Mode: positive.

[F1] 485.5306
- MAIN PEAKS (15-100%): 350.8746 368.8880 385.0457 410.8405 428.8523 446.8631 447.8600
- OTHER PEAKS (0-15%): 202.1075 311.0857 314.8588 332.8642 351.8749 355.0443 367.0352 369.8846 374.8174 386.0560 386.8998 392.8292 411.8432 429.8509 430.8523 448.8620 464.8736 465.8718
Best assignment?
Likely inorganic or metal-containing ion. RT 234 s.

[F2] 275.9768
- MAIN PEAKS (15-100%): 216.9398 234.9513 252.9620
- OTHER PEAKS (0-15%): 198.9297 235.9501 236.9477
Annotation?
Likely inorganic or metal-containing ion. RT 237 s.

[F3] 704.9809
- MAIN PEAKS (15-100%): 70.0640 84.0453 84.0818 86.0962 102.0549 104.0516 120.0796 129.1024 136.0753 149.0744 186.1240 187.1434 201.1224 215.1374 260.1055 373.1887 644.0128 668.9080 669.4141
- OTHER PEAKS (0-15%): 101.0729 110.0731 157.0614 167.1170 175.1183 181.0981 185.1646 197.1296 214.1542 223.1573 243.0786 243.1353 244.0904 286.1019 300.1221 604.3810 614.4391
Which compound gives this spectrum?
Formula: undetermined. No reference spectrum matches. RT 239 s.

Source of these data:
Organism: Mus musculus
Mass spectrometer: impact
Study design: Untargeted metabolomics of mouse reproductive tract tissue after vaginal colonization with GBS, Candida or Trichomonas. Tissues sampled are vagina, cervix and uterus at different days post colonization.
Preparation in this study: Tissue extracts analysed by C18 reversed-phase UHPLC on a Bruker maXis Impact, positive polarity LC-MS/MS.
Sample metadata: method: C18 RP-UHPLC positive maXis Impact; material: uterus; treatment: Candida colonization
Accession: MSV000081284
